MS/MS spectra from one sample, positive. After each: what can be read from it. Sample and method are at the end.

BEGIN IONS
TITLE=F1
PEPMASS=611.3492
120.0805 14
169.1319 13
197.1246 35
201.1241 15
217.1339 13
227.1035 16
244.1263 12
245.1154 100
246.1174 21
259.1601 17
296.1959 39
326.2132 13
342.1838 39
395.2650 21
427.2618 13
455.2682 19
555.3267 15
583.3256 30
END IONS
Low-mass fragments fit 120.0805 C8H10N+. No formula scored well. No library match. Retention time: 311 s.

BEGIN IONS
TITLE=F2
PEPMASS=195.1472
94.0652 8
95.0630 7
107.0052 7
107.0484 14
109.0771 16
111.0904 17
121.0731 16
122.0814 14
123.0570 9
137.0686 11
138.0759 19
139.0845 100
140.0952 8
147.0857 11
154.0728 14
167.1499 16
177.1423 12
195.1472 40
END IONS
The ion is C11H19N2O+. Class: Diazines. This scan alone may not settle the call. Retention time: 294 s.
Assigned peaks: 195.1472: C11H19N2O+ (precursor) | 139.0845: C7H11N2O+ | 137.0686: C7H9N2O+ | 111.0904: C6H11N2+ | 107.0484: C7H7O+ | 94.0652: C6H8N+

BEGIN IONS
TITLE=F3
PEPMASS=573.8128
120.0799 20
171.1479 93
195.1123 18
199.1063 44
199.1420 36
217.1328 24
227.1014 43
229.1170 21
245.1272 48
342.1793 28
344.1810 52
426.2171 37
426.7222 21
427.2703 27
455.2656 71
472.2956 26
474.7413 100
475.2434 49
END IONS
Low-mass fragments fit 120.0799 C8H10N+. Often a marker: 120.0799 (phenylalanine immonium); isomers are possible. No formula scored well. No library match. Retention time: 300 s.

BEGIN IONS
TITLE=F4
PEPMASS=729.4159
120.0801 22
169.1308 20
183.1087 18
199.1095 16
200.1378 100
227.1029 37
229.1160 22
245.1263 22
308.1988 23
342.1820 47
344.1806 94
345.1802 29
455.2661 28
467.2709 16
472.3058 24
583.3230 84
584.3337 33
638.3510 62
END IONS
Losses from the precursor: C3H9NO2 to 638.3510. Low-mass fragments fit 120.0801 C8H10N+. Often a marker: 120.0801 (phenylalanine immonium); isomers are possible. No formula scored well. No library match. Retention time: 346 s.

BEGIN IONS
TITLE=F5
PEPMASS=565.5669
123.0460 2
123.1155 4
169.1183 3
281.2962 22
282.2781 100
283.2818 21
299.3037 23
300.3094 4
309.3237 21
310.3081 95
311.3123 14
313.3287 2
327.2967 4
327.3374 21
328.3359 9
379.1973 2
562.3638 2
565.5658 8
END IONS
[M+H]+ of C36H72N2O2; probably N-[2-(hexadecanoylamino)ethyl]octadecanamide, CCCCCCCCCCCCCCCCCC(=O)NCCNC(=O)CCCCCCCCCCCCCCC or a near isomer. Class: Fatty Acyls. Retention time: 393 s.
Assigned peaks: 565.5658: C36H73N2O2+ (precursor) | 327.3374: C20H43N2O+ | 310.3081: C20H40NO+ | 309.3237: C20H41N2+ | 299.3037: C18H39N2O+ | 282.2781: C18H36NO+
Possible structures for C36H72N2O2 [M+H]+ (probability): N-[2-(hexadecanoylamino)ethyl]octadecanamide, CCCCCCCCCCCCCCCCCC(=O)NCCNC(=O)CCCCCCCCCCCCCCC, p=0.73 | something else, p=0.27

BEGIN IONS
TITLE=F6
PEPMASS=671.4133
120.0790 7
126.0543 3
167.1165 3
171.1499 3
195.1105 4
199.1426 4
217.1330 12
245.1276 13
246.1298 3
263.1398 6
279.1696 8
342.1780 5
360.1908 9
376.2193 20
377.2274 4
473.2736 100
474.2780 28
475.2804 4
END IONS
[M+H]+ of C35H54N6O7; a weak lead is CC(C)CC(NC(=O)C(Cc1ccccc1)NC(=O)C1CCCN1C(=O)C1CCCN1C(=O)C(NC(=O)C(N)C(C)C)C(C)C)C(=O)O or something close to it. Class: Polypeptides. Retention time: 295 s.
Assigned peaks: 473.2736: C25H37N4O5+ | 342.1780: C19H24N3O3+ | 279.1696: C15H23N2O3+ | 245.1276: C14H17N2O2+ | 217.1330: C13H17N2O+ | 195.1105: C10H15N2O2+ | 120.0790: C8H10N+
Possible structures for C35H54N6O7 [M+H]+ (probability): CC(C)CC(NC(=O)C(Cc1ccccc1)NC(=O)C1CCCN1C(=O)C1CCCN1C(=O)C(NC(=O)C(N)C(C)C)C(C)C)C(=O)O, p=0.58 | CCC(C)C(NC(=O)C(Cc1ccccc1)NC(=O)C1CCCN1C(=O)C1CCCN1C(=O)C(NC(=O)C(N)C(C)C)C(C)C)C(=O)O (in silico), p=0.05 | something else, p=0.37

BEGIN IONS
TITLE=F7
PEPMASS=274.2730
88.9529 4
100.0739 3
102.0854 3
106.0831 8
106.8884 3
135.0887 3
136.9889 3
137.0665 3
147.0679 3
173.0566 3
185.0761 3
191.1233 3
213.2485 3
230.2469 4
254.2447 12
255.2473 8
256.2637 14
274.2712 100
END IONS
Ion formula probably C16H36NO2+. Retention time: 364 s.

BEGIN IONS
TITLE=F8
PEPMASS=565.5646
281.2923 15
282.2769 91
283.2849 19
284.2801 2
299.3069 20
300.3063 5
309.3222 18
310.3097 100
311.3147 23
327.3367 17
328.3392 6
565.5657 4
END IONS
[M+H]+ of C36H72N2O2; probably N-[2-(hexadecanoylamino)ethyl]octadecanamide, CCCCCCCCCCCCCCCCCC(=O)NCCNC(=O)CCCCCCCCCCCCCCC or a near isomer. Class: Fatty Acyls. Retention time: 396 s.
Assigned peaks: 565.5657: C36H73N2O2+ (precursor) | 327.3367: C20H43N2O+ | 310.3097: C20H40NO+ | 309.3222: C20H41N2+ | 282.2769: C18H36NO+ | 281.2923: C18H37N2+
Possible structures for C36H72N2O2 [M+H]+ (probability): N-[2-(hexadecanoylamino)ethyl]octadecanamide, CCCCCCCCCCCCCCCCCC(=O)NCCNC(=O)CCCCCCCCCCCCCCC, p=0.73 | something else, p=0.27

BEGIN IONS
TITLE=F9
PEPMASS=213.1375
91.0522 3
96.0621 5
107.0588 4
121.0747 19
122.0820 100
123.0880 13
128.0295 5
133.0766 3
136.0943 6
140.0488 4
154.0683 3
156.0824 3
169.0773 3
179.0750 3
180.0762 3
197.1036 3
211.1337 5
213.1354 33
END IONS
Candidate ion formulas, none certain: C14H17N2+ (44% of fragment height). Top candidate: [M+H]+ of C14H16N2. Under C14H17N2+: fragments: 121.0747 C7H9N2+, 107.0588 C6H7N2+. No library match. Retention time: 365 s.

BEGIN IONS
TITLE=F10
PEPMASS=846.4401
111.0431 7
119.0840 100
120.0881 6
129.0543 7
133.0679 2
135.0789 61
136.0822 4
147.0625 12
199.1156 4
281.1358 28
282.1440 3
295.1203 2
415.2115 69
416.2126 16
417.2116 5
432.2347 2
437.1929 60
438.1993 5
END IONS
Ion formula probably C48H64NO12+. Another ion of the same compound would help confirm this. Retention time: 373 s.
Assigned peaks: 437.1929: C26H29O6+ | 281.1358: C15H21O5+ | 135.0789: C9H11O+ | 129.0543: C6H9O3+ | 119.0840: C9H11+ | 111.0431: C6H7O2+

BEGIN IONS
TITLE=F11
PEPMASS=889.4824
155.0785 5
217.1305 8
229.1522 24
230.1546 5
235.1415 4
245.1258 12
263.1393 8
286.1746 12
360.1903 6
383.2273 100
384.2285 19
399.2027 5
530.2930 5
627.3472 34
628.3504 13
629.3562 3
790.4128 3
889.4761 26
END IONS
[M+H]+ of C46H64N8O10; a weak lead is CCC(C)C(NC(=O)C1CCCN1C(=O)CNC(=O)C1CCCN1C(=O)C(Cc1ccccc1)NC(=O)C1CCCN1C(=O)C(Cc1ccc(O)cc1)NC(=O)C(N)C(C)C)C(=O)O or something close to it. Class: Carboxylic acids and derivatives. Retention time: 296 s.
Possible structures for C46H64N8O10 [M+H]+ (probability): CCC(C)C(NC(=O)C1CCCN1C(=O)CNC(=O)C1CCCN1C(=O)C(Cc1ccccc1)NC(=O)C1CCCN1C(=O)C(Cc1ccc(O)cc1)NC(=O)C(N)C(C)C)C(=O)O, p=0.38 | something else, p=0.62

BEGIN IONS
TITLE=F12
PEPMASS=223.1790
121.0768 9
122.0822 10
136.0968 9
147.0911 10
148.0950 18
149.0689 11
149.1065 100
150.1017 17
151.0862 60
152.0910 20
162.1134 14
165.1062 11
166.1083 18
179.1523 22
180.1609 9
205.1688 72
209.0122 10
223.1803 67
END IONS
Ion formula probably C13H23N2O+. This scan alone may not settle the call. Retention time: 355 s.
Assigned peaks: 223.1803: C13H23N2O+ (precursor) | 205.1688: C13H21N2+ | 179.1523: C11H19N2+ | 151.0862: C8H11N2O+ | 149.1065: C9H13N2+

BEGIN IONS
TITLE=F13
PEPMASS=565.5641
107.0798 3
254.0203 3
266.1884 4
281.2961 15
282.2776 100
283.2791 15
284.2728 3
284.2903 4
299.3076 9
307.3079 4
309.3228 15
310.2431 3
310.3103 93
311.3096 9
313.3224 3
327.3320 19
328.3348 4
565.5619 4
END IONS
[M+H]+ of C36H72N2O2; probably N-[2-(hexadecanoylamino)ethyl]octadecanamide, CCCCCCCCCCCCCCCCCC(=O)NCCNC(=O)CCCCCCCCCCCCCCC or a near isomer. Class: Fatty Acyls. Retention time: 389 s.
Assigned peaks: 565.5619: C36H73N2O2+ (precursor) | 327.3320: C20H43N2O+ | 310.3103: C20H40NO+ | 309.3228: C20H41N2+ | 284.2903: C18H38NO+ | 282.2776: C18H36NO+
Possible structures for C36H72N2O2 [M+H]+ (probability): N-[2-(hexadecanoylamino)ethyl]octadecanamide, CCCCCCCCCCCCCCCCCC(=O)NCCNC(=O)CCCCCCCCCCCCCCC, p=0.73 | something else, p=0.27

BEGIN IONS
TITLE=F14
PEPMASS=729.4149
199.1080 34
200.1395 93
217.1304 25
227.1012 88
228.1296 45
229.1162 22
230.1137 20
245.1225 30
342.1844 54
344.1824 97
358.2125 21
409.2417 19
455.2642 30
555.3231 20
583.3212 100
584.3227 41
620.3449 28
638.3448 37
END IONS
Losses from the precursor: C3H9NO2 to 638.3448. No formula scored well. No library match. Retention time: 349 s.

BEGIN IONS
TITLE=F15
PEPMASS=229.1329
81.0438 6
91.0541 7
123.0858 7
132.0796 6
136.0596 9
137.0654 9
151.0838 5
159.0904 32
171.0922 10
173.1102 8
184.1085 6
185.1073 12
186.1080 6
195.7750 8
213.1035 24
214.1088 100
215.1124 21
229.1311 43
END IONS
Ion formula probably C14H17N2O+. This scan alone may not settle the call. Retention time: 333 s.
Assigned peaks: 229.1311: C14H17N2O+ (precursor) | 185.1073: C12H13N2+ | 159.0904: C10H11N2+ | 132.0796: C9H10N+ | 91.0541: C7H7+ | 81.0438: C4H5N2+
Possible structures for C14H16N2O [M+H]+ (probability): 7-methoxy-1,2,3,4-tetrahydroacridin-9-amine, COc1ccc2nc3c(c(N)c2c1)CCCC3, p=0.07 | 1-ethyl-6-methoxy-3H,4H,9H-pyrido[3,4-b]indole, CCC1=NCCc2c1[nH]c1ccc(OC)cc21, p=0.03 | something else, p=0.90

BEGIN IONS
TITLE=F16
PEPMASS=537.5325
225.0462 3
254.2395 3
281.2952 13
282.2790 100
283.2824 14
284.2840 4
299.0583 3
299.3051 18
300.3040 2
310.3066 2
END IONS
[M+H]+ of C34H68N2O2; a weak lead is N-[2-(hexadecanoylamino)ethyl]hexadecanamide, CCCCCCCCCCCCCCCC(=O)NCCNC(=O)CCCCCCCCCCCCCCC or something close to it. Class: Fatty Acyls. Retention time: 385 s.
Assigned peaks: 299.3051: C18H39N2O+ | 282.2790: C18H36NO+ | 281.2952: C18H37N2+
Possible structures for C34H68N2O2 [M+H]+ (probability): N-[2-(hexadecanoylamino)ethyl]hexadecanamide, CCCCCCCCCCCCCCCC(=O)NCCNC(=O)CCCCCCCCCCCCCCC, p=0.67 | something else, p=0.33

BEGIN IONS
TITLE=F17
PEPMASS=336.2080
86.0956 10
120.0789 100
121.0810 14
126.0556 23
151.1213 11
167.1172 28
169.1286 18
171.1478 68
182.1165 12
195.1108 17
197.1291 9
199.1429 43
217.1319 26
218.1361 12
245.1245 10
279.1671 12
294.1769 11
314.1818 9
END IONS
Low-mass fragments fit 86.0956 C5H12N+. No formula scored well. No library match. Retention time: 292 s.

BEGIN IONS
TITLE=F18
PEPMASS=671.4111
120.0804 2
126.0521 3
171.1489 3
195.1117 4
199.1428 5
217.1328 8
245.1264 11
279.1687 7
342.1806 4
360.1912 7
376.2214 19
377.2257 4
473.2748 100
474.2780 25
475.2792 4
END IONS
[M+H]+ of C35H54N6O7; a weak lead is CC(C)CC(NC(=O)C(Cc1ccccc1)NC(=O)C1CCCN1C(=O)C1CCCN1C(=O)C(NC(=O)C(N)C(C)C)C(C)C)C(=O)O or something close to it. Class: Polypeptides. Retention time: 292 s.
Assigned peaks: 473.2748: C25H37N4O5+ | 279.1687: C15H23N2O3+ | 245.1264: C14H17N2O2+ | 217.1328: C13H17N2O+ | 199.1428: C10H19N2O2+ | 195.1117: C10H15N2O2+
Possible structures for C35H54N6O7 [M+H]+ (probability): CC(C)CC(NC(=O)C(Cc1ccccc1)NC(=O)C1CCCN1C(=O)C1CCCN1C(=O)C(NC(=O)C(N)C(C)C)C(C)C)C(=O)O, p=0.58 | CCC(C)C(NC(=O)C(Cc1ccccc1)NC(=O)C1CCCN1C(=O)C1CCCN1C(=O)C(NC(=O)C(N)C(C)C)C(C)C)C(=O)O (in silico), p=0.05 | something else, p=0.37

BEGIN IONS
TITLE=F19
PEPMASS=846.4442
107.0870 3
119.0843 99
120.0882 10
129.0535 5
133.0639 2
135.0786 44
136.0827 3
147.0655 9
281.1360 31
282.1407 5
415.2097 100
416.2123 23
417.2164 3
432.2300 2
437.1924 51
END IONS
Ion formula probably C48H64NO12+. Another ion of the same compound would help confirm this. Retention time: 372 s.
Assigned peaks: 437.1924: C26H29O6+ | 415.2097: C24H31O6+ | 281.1360: C15H21O5+ | 147.0655: C6H11O4+ | 135.0786: C9H11O+ | 129.0535: C6H9O3+ | 119.0843: C9H11+

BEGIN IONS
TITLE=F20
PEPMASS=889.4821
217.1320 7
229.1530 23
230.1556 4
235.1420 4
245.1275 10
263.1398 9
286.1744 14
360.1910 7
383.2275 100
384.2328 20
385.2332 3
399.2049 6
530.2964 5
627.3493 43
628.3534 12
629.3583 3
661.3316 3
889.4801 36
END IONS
[M+H]+ of C46H64N8O10; a weak lead is CCC(C)C(NC(=O)C1CCCN1C(=O)CNC(=O)C1CCCN1C(=O)C(Cc1ccccc1)NC(=O)C1CCCN1C(=O)C(Cc1ccc(O)cc1)NC(=O)C(N)C(C)C)C(=O)O or something close to it. Class: Carboxylic acids and derivatives. Retention time: 297 s.
Assigned peaks: 889.4801: C46H65N8O10+ (precursor) | 245.1275: C14H17N2O2+ | 229.1530: C11H21N2O3+ | 217.1320: C13H17N2O+
Possible structures for C46H64N8O10 [M+H]+ (probability): CCC(C)C(NC(=O)C1CCCN1C(=O)CNC(=O)C1CCCN1C(=O)C(Cc1ccccc1)NC(=O)C1CCCN1C(=O)C(Cc1ccc(O)cc1)NC(=O)C(N)C(C)C)C(=O)O, p=0.38 | something else, p=0.62

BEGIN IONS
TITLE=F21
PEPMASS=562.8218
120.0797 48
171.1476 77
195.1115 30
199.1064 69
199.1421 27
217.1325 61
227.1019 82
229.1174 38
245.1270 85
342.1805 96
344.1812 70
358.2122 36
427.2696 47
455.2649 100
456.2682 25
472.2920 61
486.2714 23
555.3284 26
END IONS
Low-mass fragments fit 120.0797 C8H10N+. Often a marker: 120.0797 (phenylalanine immonium); isomers are possible. No formula scored well. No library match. Retention time: 300 s.

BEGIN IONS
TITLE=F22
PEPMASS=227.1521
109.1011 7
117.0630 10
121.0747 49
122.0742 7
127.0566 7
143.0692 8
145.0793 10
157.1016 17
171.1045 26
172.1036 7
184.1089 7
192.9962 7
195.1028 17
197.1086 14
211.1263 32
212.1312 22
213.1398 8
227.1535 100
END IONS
Ion formula probably C15H19N2+. This scan alone may not settle the call. Retention time: 372 s.

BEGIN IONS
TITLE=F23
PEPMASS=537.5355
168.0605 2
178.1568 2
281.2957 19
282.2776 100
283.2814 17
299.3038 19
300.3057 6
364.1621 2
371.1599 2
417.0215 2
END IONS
[M+H]+ of C34H68N2O2; a weak lead is N-[2-(hexadecanoylamino)ethyl]hexadecanamide, CCCCCCCCCCCCCCCC(=O)NCCNC(=O)CCCCCCCCCCCCCCC or something close to it. This scan alone may not settle the call. Retention time: 396 s.
Assigned peaks: 299.3038: C18H39N2O+ | 282.2776: C18H36NO+
Possible structures for C34H68N2O2 [M+H]+ (probability): N-[2-(hexadecanoylamino)ethyl]hexadecanamide, CCCCCCCCCCCCCCCC(=O)NCCNC(=O)CCCCCCCCCCCCCCC, p=0.70 | something else, p=0.30

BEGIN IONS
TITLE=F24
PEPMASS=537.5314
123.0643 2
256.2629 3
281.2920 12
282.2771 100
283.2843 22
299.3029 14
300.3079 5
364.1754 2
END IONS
[M+H]+ of C34H68N2O2; a weak lead is N-[2-(hexadecanoylamino)ethyl]hexadecanamide, CCCCCCCCCCCCCCCC(=O)NCCNC(=O)CCCCCCCCCCCCCCC or something close to it. Class: Fatty Acyls. Retention time: 393 s.
Assigned peaks: 299.3029: C18H39N2O+ | 282.2771: C18H36NO+ | 281.2920: C18H37N2+
Possible structures for C34H68N2O2 [M+H]+ (probability): N-[2-(hexadecanoylamino)ethyl]hexadecanamide, CCCCCCCCCCCCCCCC(=O)NCCNC(=O)CCCCCCCCCCCCCCC, p=0.67 | something else, p=0.33

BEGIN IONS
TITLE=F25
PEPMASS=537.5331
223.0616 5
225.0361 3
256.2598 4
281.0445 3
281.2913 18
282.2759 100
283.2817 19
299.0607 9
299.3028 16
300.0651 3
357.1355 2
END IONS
[M+H]+ of C34H68N2O2; probably N-[2-(hexadecanoylamino)ethyl]hexadecanamide, CCCCCCCCCCCCCCCC(=O)NCCNC(=O)CCCCCCCCCCCCCCC or a near isomer. Class: Fatty Acyls. Retention time: 395 s.
Assigned peaks: 299.3028: C18H39N2O+ | 282.2759: C18H36NO+ | 281.2913: C18H37N2+
Possible structures for C34H68N2O2 [M+H]+ (probability): N-[2-(hexadecanoylamino)ethyl]hexadecanamide, CCCCCCCCCCCCCCCC(=O)NCCNC(=O)CCCCCCCCCCCCCCC, p=0.71 | 2-hexyl-N-[2-(2-hexyldecanoylamino)ethyl]decanamide, CCCCCCCCC(CCCCCC)C(=O)NCCNC(=O)C(CCCCCC)CCCCCCCC, p=0.04 | something else, p=0.25

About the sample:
Species: Staphylococcus aureus
Instrument: impact
Method: positive polarity, MS2
Medium: RPMI + 10% LB
Time: 4.00 h
Strain: D712
Project: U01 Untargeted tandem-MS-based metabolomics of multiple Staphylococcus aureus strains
